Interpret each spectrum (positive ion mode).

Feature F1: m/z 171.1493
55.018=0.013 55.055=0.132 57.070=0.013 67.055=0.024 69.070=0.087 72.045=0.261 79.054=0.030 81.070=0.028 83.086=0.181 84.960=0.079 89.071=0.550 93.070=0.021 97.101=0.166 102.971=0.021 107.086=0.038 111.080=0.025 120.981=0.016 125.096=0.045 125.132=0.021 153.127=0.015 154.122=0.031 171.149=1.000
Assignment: [M+H]+ of C9H18N2O; a weak lead is 3-Cyclohexyl-1,1-dimethylurea, CN(C)C(=O)NC1CCCCC1 or something close to it. Elutes at 14.3 min.
Candidates for C9H18N2O [M+H]+, with the chance of each: 0.31 3-Cyclohexyl-1,1-dimethylurea, CN(C)C(=O)NC1CCCCC1; 0.69 none of these
Peak formulas, by exact mass: 171.149 precursor; 154.122 C9H16NO+; 125.096 C8H13O+; 111.080 C7H11O+; 107.086 C8H11+; 97.101 C7H13+; 89.071 C3H9N2O+; 83.086 C6H11+; 81.070 C6H9+; 79.054 C6H7+; 72.045 C3H6NO+; 69.070 C5H9+; 67.055 C5H7+; 55.055 C4H7+

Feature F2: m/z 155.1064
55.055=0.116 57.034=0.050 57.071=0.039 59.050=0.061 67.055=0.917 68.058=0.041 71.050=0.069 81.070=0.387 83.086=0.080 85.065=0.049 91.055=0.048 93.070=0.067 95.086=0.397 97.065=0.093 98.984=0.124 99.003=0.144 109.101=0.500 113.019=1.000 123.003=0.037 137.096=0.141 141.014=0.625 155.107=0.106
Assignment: Ion C9H15O2+, likely [M+H]+ of C9H14O2; structure open. Elutes at 14.3 min.
Candidates for C9H14O2 [M+H]+, with the chance of each: 0.12 5-pentyl-3H-furan-2-one, CCCCCC1=CCC(=O)O1; 0.88 none of these
Peak formulas, by exact mass: 155.107 precursor; 137.096 C9H13O+; 109.101 C8H13+; 97.065 C6H9O+; 95.086 C7H11+; 93.070 C7H9+; 91.055 C7H7+; 85.065 C5H9O+; 83.086 C6H11+; 81.070 C6H9+; 71.050 C4H7O+; 67.055 C5H7+; 59.050 C3H7O+; 57.034 C3H5O+; 55.055 C4H7+

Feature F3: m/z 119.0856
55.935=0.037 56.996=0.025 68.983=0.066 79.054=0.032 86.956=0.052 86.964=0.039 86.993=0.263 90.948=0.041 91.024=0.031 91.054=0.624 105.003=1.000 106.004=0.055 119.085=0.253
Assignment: Tentative composition C9H11+. Another ion of the same compound would help confirm this. Elutes at 14.3 min.

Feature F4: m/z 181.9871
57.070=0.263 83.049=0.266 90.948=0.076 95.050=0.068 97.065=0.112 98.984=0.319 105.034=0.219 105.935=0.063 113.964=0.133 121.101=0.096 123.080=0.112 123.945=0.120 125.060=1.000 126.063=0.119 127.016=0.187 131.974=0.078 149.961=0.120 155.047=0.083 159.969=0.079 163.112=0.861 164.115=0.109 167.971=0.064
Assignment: Likely inorganic or metal-containing ion. This scan alone may not settle the call. Elutes at 14.3 min.

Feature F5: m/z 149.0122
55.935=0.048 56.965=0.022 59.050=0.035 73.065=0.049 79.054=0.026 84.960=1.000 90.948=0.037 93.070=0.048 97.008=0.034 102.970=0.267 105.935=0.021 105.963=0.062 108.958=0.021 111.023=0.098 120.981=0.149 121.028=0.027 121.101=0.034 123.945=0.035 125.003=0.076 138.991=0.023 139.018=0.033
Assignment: Likely calcium adduct ion: CaC3H9O4+. Elutes at 14.3 min.

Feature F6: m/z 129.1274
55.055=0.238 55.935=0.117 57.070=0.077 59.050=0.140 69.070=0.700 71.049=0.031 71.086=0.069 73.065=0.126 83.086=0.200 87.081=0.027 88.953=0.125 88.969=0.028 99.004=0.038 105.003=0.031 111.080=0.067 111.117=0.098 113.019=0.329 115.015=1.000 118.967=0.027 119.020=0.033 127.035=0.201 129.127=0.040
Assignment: Ion C8H17O+, likely [M+H]+ of C8H16O; structure open. Some main peaks are unassigned, so the spectrum may be mixed. Elutes at 14.4 min.

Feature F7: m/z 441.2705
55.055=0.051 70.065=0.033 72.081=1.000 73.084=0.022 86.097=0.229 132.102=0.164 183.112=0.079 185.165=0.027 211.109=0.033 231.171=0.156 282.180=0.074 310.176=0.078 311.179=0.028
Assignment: Ion C21H37N4O6+, likely [M+H]+ of C21H36N4O6; structure open. Elutes at 14.4 min.
Candidates for C21H36N4O6 [M+H]+, with the chance of each: 0.13 CC(C)CC(NC(=O)C(NC(=O)C(NC(=O)C1CCC(=O)N1)C(C)C)C(C)C)C(=O)O (in silico); 0.09 CCC(C)C(NC(=O)C(NC(=O)C(NC(=O)C1CCC(=O)N1)C(C)C)C(C)C)C(=O)O (in silico); 0.78 none of these
Peak formulas, by exact mass: 310.176 C15H24N3O4+; 231.171 C11H23N2O3+; 183.112 C9H15N2O2+; 132.102 C6H14NO2+; 86.097 C5H12N+; 72.081 C4H10N+; 55.055 C4H7+

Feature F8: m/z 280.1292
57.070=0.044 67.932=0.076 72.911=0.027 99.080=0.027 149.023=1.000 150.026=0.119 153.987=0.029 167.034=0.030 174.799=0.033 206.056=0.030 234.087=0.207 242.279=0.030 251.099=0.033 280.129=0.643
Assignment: Mass differences fit C2H6O to 234.087. Formula candidates: C13H18N3O4+ (score 0.87, explains 59%). If right, neutral C13H17N3O4, [M+H]+. Assuming C13H18N3O4+: fragments: 234.087 C11H12N3O3+, 149.023 C8H5O3+, 57.070 C4H9+. Elutes at 14.4 min.

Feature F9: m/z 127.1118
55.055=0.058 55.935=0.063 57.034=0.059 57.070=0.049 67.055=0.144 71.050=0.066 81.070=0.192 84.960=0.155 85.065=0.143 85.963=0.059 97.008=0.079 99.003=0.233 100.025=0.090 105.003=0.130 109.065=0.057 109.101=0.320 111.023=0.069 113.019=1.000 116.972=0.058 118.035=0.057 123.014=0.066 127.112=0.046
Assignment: Ion C8H15O+, likely [M+H]+ of C8H14O; structure open. Some main peaks are unassigned, so the spectrum may be mixed. Elutes at 14.4 min.

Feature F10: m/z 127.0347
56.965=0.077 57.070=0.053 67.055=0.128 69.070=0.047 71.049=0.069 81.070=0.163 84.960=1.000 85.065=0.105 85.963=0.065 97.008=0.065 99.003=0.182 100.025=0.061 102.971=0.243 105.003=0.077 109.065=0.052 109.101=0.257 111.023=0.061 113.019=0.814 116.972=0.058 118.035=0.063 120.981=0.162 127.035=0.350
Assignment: Mass differences fit C2H4 to 99.003. Fragments with one fitting formula: 67.055 C5H7+. Elutes at 14.4 min.

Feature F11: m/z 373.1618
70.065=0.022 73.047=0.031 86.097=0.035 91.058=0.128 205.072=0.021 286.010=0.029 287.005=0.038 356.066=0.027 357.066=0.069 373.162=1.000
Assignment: Fragments with one fitting formula: 86.097 C5H12N+, 70.065 C4H8N+. Elutes at 14.4 min.

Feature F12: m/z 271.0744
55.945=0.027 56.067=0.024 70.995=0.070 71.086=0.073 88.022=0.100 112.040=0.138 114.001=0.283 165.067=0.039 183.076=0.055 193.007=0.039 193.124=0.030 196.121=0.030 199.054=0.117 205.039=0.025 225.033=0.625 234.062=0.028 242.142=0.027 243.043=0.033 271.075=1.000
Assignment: Mass differences fit C2H6O to 225.033. Formula candidates: C11H15N2O4S+ (score 0.89, explains 76%). If right, neutral C11H14N2O4S, [M+H]+. Assuming C11H15N2O4S+: fragment formulas: 243.043 C9H11N2O4S+, 225.033 C9H9N2O3S+, 199.054 C8H11N2O2S+, 193.007 C8H5N2O2S+, 183.076 C8H11N2O3+, 165.067 C8H9N2O2+, 114.001 C4H4NOS+, 112.040 C5H6NO2+, 88.022 C3H6NS+, 71.086 C5H11+, 70.995 C3H3S+. Elutes at 14.5 min.

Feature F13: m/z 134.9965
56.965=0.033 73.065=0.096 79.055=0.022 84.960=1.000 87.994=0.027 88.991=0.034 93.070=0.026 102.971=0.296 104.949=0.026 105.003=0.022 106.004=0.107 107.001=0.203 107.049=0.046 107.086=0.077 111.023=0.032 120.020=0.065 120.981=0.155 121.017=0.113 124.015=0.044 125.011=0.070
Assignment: Likely metal adduct ion. Elutes at 14.5 min.

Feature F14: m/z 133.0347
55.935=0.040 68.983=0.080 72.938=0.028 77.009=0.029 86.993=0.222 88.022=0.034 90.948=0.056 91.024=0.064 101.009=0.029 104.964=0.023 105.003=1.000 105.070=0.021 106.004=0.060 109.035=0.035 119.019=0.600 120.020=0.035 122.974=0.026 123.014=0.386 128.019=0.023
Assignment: Likely magnesium adduct ion: MgC3H9O4+. Elutes at 14.6 min.

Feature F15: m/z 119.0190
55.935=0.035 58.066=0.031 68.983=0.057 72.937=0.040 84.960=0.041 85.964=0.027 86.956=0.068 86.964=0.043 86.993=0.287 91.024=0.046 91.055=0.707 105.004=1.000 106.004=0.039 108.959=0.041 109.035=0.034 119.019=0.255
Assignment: Likely magnesium adduct ion: MgC2H7O4+. Elutes at 14.6 min.

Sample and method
Sample origin: Pavona decussata
Acquired on: ThermoTM Q-ExactiveTM mass spectrometer
Preparation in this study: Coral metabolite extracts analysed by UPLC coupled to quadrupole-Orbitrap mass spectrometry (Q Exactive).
Sample: material: coral
Data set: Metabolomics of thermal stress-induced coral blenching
